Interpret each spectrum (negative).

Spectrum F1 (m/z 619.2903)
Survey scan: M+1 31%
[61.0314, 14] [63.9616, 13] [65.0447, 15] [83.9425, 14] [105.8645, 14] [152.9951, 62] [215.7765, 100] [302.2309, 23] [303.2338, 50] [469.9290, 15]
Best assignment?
Ion formula probably C29H48O12P-. Some main peaks are unassigned, so the spectrum may be mixed. Retention time: 1.9 min.

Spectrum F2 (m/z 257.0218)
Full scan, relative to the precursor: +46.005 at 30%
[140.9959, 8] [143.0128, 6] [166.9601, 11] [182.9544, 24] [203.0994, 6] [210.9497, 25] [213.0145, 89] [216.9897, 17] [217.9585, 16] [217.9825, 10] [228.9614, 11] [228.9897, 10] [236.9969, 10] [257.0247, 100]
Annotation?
Likely nickel adduct ion: NiC6H16N2O3Cl-. (p = 0.73). Retention time: 2.0 min.

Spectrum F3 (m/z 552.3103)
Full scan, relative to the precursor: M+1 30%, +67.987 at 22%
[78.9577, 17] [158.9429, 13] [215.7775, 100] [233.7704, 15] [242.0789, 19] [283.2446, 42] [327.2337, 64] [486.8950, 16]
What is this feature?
Ion formula C29H47NO7P-; adduct and structure open. This scan alone may not settle the call. Some main peaks are unassigned, so the spectrum may be mixed. Retention time: 2.1 min.

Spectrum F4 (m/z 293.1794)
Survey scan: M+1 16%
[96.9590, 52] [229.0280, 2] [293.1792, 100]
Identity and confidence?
C14H29O4S-; most likely C14H30O4S as [M-H]-. No structure assigned. Retention time: 2.1 min.

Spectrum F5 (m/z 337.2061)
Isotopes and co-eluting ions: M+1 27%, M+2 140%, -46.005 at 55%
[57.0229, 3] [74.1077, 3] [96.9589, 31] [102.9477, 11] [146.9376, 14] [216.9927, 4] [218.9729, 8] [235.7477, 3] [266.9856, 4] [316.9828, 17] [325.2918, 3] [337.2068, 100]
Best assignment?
Ion formula C16H33O5S-; adduct and structure open. This scan alone may not settle the call. Retention time: 2.2 min.

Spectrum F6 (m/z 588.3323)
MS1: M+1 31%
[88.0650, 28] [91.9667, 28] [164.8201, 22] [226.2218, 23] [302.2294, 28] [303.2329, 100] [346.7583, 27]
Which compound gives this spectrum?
Likely the lipid LPC 20:4 (C28H50NO7P, [M+HCOO]-). This scan alone may not settle the call. (p = 0.72). Retention time: 2.2 min.
Peak assignments: 303.2329: C20H31O2-

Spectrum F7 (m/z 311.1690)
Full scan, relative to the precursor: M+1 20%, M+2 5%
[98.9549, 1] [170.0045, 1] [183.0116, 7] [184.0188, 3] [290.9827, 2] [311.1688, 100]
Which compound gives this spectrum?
Ion formula C17H27O3S-; adduct and structure open. Retention time: 2.2 min.

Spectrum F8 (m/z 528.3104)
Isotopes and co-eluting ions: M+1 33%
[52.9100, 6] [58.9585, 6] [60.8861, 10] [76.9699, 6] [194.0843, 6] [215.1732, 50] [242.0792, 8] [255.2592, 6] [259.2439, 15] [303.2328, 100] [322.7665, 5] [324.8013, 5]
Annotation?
Ion formula probably C27H47NO7P-. Another ion of the same compound would help confirm this. Retention time: 2.2 min.

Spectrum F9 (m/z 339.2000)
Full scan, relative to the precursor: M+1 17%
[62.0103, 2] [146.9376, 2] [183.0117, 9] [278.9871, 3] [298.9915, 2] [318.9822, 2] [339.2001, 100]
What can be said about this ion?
C19H31O3S-; most likely C19H32O3S as [M-H]-. No structure assigned. Retention time: 2.2 min.

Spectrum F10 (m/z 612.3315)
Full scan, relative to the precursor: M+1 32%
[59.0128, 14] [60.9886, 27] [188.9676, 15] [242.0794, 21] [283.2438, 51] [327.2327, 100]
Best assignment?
A weak lead: LPC 22:6, C30H50NO7P, [M+HCOO]-. This scan alone may not settle the call. (p = 0.70). Retention time: 2.2 min.
Peak assignments: 327.2327: C15H36O5P- | 283.2438: C21H31-

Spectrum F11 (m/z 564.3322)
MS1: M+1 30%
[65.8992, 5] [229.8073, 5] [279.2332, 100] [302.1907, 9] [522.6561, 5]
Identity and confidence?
A weak lead: LPC 18:2, C26H50NO7P, [M+HCOO]-. (p = 0.58). Retention time: 2.3 min.
Peak assignments: 302.1907: C15H29NO3P- | 279.2332: C18H31O2-

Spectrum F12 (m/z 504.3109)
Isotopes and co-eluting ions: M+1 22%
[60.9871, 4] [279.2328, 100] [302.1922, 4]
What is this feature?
Ion formula probably C25H47NO7P-. Another ion of the same compound would help confirm this. Retention time: 2.3 min.

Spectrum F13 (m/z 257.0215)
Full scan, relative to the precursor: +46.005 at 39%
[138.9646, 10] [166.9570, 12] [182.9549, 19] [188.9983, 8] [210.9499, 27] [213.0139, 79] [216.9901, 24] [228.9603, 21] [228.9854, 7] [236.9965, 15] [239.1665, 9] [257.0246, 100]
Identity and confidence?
Likely nickel adduct ion: NiC6H16N2O3Cl-. (p = 0.73). Retention time: 2.3 min.

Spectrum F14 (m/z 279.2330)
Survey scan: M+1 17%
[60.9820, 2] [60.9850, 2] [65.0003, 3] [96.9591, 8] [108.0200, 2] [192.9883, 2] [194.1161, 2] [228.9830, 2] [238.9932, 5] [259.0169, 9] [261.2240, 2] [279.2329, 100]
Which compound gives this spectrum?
Ion formula probably C18H31O2-. May be an in-source fragment. Retention time: 2.3 min.

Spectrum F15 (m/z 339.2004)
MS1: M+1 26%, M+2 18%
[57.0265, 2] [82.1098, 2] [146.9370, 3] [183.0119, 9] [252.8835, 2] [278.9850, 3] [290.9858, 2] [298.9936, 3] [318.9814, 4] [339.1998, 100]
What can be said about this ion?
C19H31O3S-; most likely C19H32O3S as [M-H]-. No structure assigned. Retention time: 2.4 min.

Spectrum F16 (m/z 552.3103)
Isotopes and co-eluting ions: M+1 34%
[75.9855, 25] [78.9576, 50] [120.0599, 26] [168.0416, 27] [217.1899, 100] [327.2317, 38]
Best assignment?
Ion formula probably C29H47NO7P-. Another ion of the same compound would help confirm this. Some main peaks are unassigned, so the spectrum may be mixed. Retention time: 2.4 min.

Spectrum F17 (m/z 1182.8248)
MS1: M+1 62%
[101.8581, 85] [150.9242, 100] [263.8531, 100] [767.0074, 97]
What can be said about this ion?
Ion formula probably C62H108N11O11-. Another ion of the same compound would help confirm this. Some main peaks are unassigned, so the spectrum may be mixed. Retention time: 2.5 min.

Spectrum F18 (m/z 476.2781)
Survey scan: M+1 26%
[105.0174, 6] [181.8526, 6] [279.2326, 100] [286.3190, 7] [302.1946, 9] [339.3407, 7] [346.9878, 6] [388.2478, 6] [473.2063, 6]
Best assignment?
Ion formula probably C23H43NO7P-. Retention time: 2.5 min.

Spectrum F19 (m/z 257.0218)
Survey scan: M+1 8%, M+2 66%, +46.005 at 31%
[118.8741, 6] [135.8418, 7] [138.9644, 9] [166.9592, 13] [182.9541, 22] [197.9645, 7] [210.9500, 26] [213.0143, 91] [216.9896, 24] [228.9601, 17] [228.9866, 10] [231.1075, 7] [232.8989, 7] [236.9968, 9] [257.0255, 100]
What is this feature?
Likely nickel adduct ion: NiC6H16N2O3Cl-. (p = 0.73). Retention time: 2.5 min.

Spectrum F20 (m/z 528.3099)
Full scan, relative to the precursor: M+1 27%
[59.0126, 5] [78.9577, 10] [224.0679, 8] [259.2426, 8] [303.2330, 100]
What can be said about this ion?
Ion formula probably C27H47NO7P-. Another ion of the same compound would help confirm this. (p = 0.89). Retention time: 2.6 min.
Peak assignments: 303.2330: C20H31O2-

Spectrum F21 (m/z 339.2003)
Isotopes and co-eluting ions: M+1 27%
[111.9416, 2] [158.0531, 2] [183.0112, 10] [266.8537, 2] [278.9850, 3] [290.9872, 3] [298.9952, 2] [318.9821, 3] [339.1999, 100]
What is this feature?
C19H31O3S-; most likely C19H32O3S as [M-H]-. No structure assigned. Retention time: 2.6 min.

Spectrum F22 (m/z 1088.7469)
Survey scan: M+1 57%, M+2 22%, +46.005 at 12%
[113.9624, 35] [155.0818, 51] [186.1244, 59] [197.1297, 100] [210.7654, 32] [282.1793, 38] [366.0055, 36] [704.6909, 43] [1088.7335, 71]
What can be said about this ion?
Ion formula probably C55H98N11O11-. (p = 0.57). Retention time: 2.6 min.
Peak assignments: 282.1793: C9H24N5O5- | 197.1297: C10H17N2O2- | 155.0818: C5H9N5O-•
Candidates for C55H99N11O11 [M-H]-, with the chance of each: CCC1NC(=O)CN(C)C(=O)C(C(C)C)N(C)C(=O)C(CC(C)C)N(C)C(=O)C(CC(C)C)N(C)C(=O)C(C)NC(=O)C(C)NC(=O)C(CC(C)C)N(C)C(=O)C(C(C)C)NC(=O)C(CC(C)C)N(C)C(=O)CN(C)C1=O: 0.39 | something else: 0.61

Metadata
Species: Mus musculus
Instrument: Thermo Q Exactive HF-X Orbitrap
Strain: C57BL/6J
Extract: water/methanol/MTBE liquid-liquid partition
Genotype: wild type
Material: liver
Method: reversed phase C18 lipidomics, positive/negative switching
This injection: experimental factor(s): p53 +/+
Data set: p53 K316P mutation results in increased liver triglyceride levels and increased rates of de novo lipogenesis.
